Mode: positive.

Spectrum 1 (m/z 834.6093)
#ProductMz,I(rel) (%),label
239.0961,27,
299.0634,22,
355.0677,27,C15H15O10+
355.2626,100,C24H35O2+
356.0736,17,
356.2630,33,
373.2718,97,C24H37O3+
374.2791,25,
426.3192,24,
431.2770,15,
Interpretation: Best ion formula, uncertain: C48H84NO10+. Estimated probability 0.62. Retention time: 5.1 min.

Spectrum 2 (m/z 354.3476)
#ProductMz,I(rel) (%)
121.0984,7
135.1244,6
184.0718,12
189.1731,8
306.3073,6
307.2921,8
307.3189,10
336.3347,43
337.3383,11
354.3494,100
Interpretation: Best ion formula, uncertain: C21H44N3O+. This scan alone may not settle the call. Retention time: 6.2 min.

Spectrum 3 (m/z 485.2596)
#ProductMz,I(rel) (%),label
129.0665,8,C5H9N2O2+
132.1030,54,C6H14NO2+
155.0866,8,C12H11+
187.1110,19,
197.1279,100,C10H17N2O2+
198.1382,12,
225.1223,11,C11H17N2O3+
229.1547,24,C11H21N2O3+
243.0962,11,
243.1346,61,C11H19N2O4+
Interpretation: Composition C22H37N4O8+; not identified further. This scan alone may not settle the call. Estimated probability 0.91. Retention time: 2.4 min.

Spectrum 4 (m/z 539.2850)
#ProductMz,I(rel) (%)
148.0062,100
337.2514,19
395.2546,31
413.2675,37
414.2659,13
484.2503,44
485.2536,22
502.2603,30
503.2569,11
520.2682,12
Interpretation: Tentatively Taurocholic acid, CC(CCC(=O)NCCS(=O)(=O)O)C1CCC2C3C(O)CC4CC(O)CCC4(C)C3CC(O)C12C or a related isomer (C26H45NO7S, [M+Na]+). What was isolated is the M+1 isotope of that ion. Estimated probability 0.69. Retention time: 4.3 min.

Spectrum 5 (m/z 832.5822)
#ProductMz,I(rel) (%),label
146.9844,40,C4H4O4P+
184.0752,100,
649.5134,39,
650.5193,14,
652.5963,65,
653.6033,18,
773.5059,24,
776.5891,46,
777.5953,16,
832.5834,21,C48H83NO8P+ precursor
Interpretation: A weak lead: PC 40:7, C48H82NO8P, [M+H]+. This scan alone may not settle the call. Estimated probability 0.63. Retention time: 7.6 min.

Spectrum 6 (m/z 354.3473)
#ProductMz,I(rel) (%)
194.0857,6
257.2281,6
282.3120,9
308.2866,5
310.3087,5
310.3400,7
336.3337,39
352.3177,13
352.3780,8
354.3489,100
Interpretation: Best ion formula, uncertain: C21H44N3O+. This scan alone may not settle the call. Retention time: 6.3 min.

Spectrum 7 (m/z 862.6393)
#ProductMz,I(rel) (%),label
369.2790,73,C25H37O2+
370.2911,30,
387.2897,84,C25H39O3+
388.2869,23,C24H38NO3+
415.2807,100,
433.2700,18,
437.1881,22,
445.2899,53,C34H37+
471.3191,20,C22H47O10+
473.2472,32,
Interpretation: Best ion formula, uncertain: C50H88NO10+. This ion alone may not settle the call. Estimated probability 0.88. Retention time: 5.6 min.

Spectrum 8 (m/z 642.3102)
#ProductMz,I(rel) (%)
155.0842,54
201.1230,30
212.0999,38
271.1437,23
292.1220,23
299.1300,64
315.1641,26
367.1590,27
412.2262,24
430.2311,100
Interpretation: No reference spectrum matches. Formula: undetermined. Retention time: 2.9 min.

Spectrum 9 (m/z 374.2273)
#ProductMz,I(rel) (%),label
110.0750,15,
129.1024,11,C6H13N2O+
132.1029,20,C6H14NO2+
157.1351,23,C8H17N2O+
189.1277,16,C13H17O+
197.1292,44,C10H17N2O2+
201.1275,10,C14H17O+
215.1390,80,C10H19N2O3+
242.1534,21,C16H20NO+
243.1348,100,C11H19N2O4+
Interpretation: Best ion formula, uncertain: C17H32N3O6+. Estimated probability 0.79. Retention time: 3.0 min.
Structure candidates for C17H31N3O6 [M+H]+, most likely first: Leu-Glu-Leu, CC(C)CC(N)C(=O)NC(CCC(=O)O)C(=O)NC(CC(C)C)C(=O)O: 0.06; Ile-Glu-Ile, CCC(C)C(N)C(=O)NC(CCC(=O)O)C(=O)NC(C(=O)O)C(C)CC: 0.05; Glu-Ile-Leu, CCC(C)C(NC(=O)C(N)CCC(=O)O)C(=O)NC(CC(C)C)C(=O)O: 0.05; Leu-Glu-Ile, CCC(C)C(NC(=O)C(CCC(=O)O)NC(=O)C(N)CC(C)C)C(=O)O: 0.05; none of these: 0.79

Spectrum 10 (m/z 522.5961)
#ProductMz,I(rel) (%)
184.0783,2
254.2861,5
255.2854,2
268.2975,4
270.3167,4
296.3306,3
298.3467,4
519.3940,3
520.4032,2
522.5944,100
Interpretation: Best ion formula, uncertain: C36H76N+. Retention time: 8.6 min.

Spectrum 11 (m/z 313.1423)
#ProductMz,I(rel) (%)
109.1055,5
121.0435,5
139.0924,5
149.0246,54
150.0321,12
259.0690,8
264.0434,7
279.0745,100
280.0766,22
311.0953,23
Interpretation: Composition C19H21O4+; not identified further. Some main peaks are unassigned, so the spectrum may be mixed. Retention time: 6.3 min.

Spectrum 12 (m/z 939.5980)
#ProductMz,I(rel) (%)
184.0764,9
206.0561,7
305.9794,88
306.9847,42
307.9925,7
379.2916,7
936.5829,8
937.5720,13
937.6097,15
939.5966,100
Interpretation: A weak lead: PI 40:3, C49H89O13P, [M+Na]+. This scan alone may not settle the call. Estimated probability 0.68. Retention time: 8.6 min.

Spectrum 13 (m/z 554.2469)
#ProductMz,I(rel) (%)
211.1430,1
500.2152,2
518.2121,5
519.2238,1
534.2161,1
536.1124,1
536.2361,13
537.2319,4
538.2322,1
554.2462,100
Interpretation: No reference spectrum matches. Formula: undetermined. Neutral losses: H2O to 536.2361, 3 H2O to 500.2152. Retention time: 4.3 min.

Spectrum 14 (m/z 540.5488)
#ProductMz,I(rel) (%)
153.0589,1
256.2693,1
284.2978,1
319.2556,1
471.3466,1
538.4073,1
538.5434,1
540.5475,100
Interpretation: Likely inorganic or metal-containing ion. This scan alone may not settle the call. Estimated probability 0.72. Retention time: 8.5 min.

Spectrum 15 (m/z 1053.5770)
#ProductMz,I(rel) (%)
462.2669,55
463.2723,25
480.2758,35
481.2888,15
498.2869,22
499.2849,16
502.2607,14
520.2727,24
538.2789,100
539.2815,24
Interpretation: Composition C52H90N2NaO14S2+; not identified further. Estimated probability 1.00. Retention time: 4.4 min.
Structure candidates for C26H45NO7S [2M+Na]+, most likely first: Taurocholic acid, CC(CCC(=O)NCCS(=O)(=O)O)C1CCC2C3C(O)CC4CC(O)CCC4(C)C3CC(O)C12C: 0.30; taurohyocholic acid, CC(CCC(=O)NCCS(=O)(=O)O)C1CCC2C3C(O)C(O)C4CC(O)CCC4(C)C3CCC12C: 0.05; none of these: 0.65

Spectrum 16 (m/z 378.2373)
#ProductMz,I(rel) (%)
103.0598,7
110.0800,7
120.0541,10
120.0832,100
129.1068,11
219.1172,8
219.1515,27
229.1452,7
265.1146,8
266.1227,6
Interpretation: Best ion formula, uncertain: C20H32N3O4+. Some main peaks are unassigned, so the spectrum may be mixed. Retention time: 3.4 min.

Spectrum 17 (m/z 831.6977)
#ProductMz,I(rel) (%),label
146.9869,9,
184.0756,100,C12H10NO+
185.0759,6,
649.5186,8,C36H74O7P+
652.6030,16,C44H78NO2+
776.5952,12,
Interpretation: Likely formula C47H95N2O7P ([M+H]+, ion C47H96N2O7P+). Estimated probability 0.72. Retention time: 7.8 min.

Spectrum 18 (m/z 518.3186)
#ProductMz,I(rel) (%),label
104.1095,10,
140.0747,8,
146.9837,100,C4H4O4P+
184.0755,30,C12H10NO+
257.2501,8,C16H33O2+
313.2725,89,C19H37O3+
314.2724,9,C18H36NO3+
459.2477,43,C21H41NaO7P+ (C3H9N lost)
460.2327,8,
460.2649,9,
Interpretation: A weak lead: LPC 16:0, C24H50NO7P, [M+Na]+. Estimated probability 0.59. Retention time: 5.8 min.

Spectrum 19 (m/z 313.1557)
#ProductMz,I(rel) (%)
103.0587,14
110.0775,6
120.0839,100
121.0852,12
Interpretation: Tentatively Phe-Phe, NC(Cc1ccccc1)C(=O)NC(Cc1ccccc1)C(=O)O or a related isomer (C18H20N2O3, [M+H]+). Some main peaks are unassigned, so the spectrum may be mixed. Retention time: 3.0 min.

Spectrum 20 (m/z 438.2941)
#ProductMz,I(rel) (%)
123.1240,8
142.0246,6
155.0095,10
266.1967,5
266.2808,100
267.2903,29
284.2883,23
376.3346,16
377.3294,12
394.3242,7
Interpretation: Best ion formula, uncertain: C21H45NO6P+. This scan alone may not settle the call. Retention time: 5.9 min.

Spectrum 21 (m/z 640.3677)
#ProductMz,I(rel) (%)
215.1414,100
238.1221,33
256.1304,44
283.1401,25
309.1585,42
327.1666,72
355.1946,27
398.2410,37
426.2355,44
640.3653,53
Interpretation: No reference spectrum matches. Formula: undetermined. Retention time: 2.6 min.

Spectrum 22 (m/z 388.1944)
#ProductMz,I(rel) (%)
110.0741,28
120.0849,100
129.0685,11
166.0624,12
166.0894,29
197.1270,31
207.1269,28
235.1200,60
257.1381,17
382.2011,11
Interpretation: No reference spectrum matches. Formula: undetermined. Retention time: 3.6 min.

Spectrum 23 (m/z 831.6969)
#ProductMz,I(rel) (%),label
146.9856,10,C4H4O4P+
184.0737,100,C5H15NO4P+
185.0783,5,
649.5128,6,C36H74O7P+
652.5970,15,
776.5976,12,
Interpretation: Likely formula C47H95N2O7P ([M+H]+, ion C47H96N2O7P+). Estimated probability 0.72. Retention time: 7.9 min.

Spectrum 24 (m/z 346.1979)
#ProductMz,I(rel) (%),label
120.0828,12,
127.0901,21,
142.0896,40,
152.0719,14,C8H10NO2+
169.0954,20,
183.1018,11,C10H15O3+
183.1162,13,C14H15+
187.1113,100,C13H15O+
198.0831,9,
201.1196,23,
Interpretation: Likely formula C15H27N3O6 ([M+H]+, ion C15H28N3O6+). This scan alone may not settle the call. Estimated probability 0.81. Retention time: 2.3 min.

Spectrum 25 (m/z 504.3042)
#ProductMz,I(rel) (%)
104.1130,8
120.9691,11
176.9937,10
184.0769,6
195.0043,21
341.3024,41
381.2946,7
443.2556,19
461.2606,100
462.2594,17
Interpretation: Composition C23H48NNaO7P+; not identified further. This scan alone may not settle the call. Retention time: 6.4 min.

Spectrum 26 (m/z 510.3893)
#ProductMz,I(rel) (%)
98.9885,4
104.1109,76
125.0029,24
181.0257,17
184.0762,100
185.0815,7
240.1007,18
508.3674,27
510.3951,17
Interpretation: Composition C26H57NO6P+; not identified further. Retention time: 6.7 min.

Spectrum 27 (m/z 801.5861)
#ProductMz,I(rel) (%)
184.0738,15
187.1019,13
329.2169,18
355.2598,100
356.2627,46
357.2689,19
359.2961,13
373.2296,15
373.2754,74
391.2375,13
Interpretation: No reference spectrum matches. Formula: undetermined. Retention time: 5.1 min.

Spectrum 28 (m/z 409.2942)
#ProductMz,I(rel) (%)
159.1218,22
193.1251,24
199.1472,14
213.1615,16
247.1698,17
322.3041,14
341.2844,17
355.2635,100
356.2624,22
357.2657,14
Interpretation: Tentatively cholic acid, CC(CCC(=O)O)C1CCC2C3C(O)CC4CC(O)CCC4(C)C3CC(O)C12C or a related isomer (C24H40O5, [M+H]+). Retention time: 5.1 min.

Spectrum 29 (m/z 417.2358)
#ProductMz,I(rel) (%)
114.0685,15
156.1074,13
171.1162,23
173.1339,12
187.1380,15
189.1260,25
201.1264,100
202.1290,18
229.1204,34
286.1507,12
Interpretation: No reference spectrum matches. Formula: undetermined. Retention time: 2.6 min.

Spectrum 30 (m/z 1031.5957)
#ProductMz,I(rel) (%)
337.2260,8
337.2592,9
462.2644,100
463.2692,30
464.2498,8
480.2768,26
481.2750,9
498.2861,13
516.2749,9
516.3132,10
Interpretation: Best ion formula, uncertain: C52H91N2O14S2+. Estimated probability 0.55. Retention time: 3.8 min.

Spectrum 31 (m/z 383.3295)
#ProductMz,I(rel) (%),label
145.1035,55,
199.1495,42,C15H19+
213.1655,65,C16H21+
227.1834,47,
253.1966,38,C19H25+
254.2046,37,
255.2129,47,C19H27+
281.2251,57,C21H29+
365.3198,100,C27H41+ (H2O lost)
366.3289,36,
Interpretation: Likely formula C27H46O3 ([M+H-2H2O]+, ion C27H43O+). Class: Steroids and steroid derivatives. Estimated probability 0.78. Retention time: 5.4 min.
Structure candidates for C27H46O3 [M+H-2H2O]+, most likely first: CC(C)=CCCC(C)C1CCC2C3C(O)CC4CC(O)CCC4(C)C3CC(O)C12C: 0.11; none of these: 0.89

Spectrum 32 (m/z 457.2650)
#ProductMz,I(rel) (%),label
110.0772,9,
136.0779,9,
187.1090,11,C8H15N2O3+
197.1295,100,C10H17N2O2+
198.1273,10,C14H16N+
201.1256,28,
215.1403,9,C10H19N2O3+
225.1230,16,C11H17N2O3+
229.1122,9,
229.1573,37,
Interpretation: Likely formula C21H36N4O7 ([M+H]+, ion C21H37N4O7+). This scan alone may not settle the call. Estimated probability 0.70. Retention time: 3.2 min.

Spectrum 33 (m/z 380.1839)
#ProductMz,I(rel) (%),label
120.0833,74,
127.0862,13,C6H11N2O+
129.1011,15,C6H13N2O+
136.0737,12,
142.0888,36,
166.0913,26,
187.1084,100,C8H15N2O3+
188.1117,12,
229.1603,9,C16H21O+
244.0846,10,
Interpretation: Best ion formula, uncertain: C18H26N3O6+. This scan alone may not settle the call. Estimated probability 0.57. Retention time: 2.8 min.
Structure candidates for C18H25N3O6 [M+H]+, most likely first: Asp-Phe-Val, CC(C)C(NC(=O)C(Cc1ccccc1)NC(=O)C(N)CC(=O)O)C(=O)O: 0.22; Phe-Asp-Val, CC(C)C(NC(=O)C(CC(=O)O)NC(=O)C(N)Cc1ccccc1)C(=O)O: 0.06; none of these: 0.72

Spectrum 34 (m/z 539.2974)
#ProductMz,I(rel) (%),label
148.0122,8,
184.0763,5,
239.1951,4,
441.2304,6,
441.3336,100,C27H46NaO3+ (H2O4S lost)
442.3277,22,
459.3510,30,
460.3381,6,
Interpretation: Best ion formula, uncertain: C27H48NaO7S+. This scan alone may not settle the call. Estimated probability 0.77. Retention time: 5.5 min.

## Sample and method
Source given for the study: animalia
Instrument: maXis
Preparation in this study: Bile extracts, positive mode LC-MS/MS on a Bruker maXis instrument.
Material: bile
Method: positive mode LC-MS/MS, maXis
Title: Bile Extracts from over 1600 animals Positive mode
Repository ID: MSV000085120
